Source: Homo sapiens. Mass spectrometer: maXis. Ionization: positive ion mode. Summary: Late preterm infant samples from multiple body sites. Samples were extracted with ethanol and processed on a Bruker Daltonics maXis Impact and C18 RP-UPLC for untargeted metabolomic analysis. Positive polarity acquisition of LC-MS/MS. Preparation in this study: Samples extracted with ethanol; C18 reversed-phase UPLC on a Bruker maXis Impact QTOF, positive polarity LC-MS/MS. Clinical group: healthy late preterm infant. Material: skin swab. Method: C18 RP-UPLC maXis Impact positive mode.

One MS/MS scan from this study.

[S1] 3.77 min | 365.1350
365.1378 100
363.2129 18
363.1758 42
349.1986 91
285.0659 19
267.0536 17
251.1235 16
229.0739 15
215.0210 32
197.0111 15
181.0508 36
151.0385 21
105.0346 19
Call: Best ion formula, uncertain: C20H22NaO5+. A better scan would help confirm this.
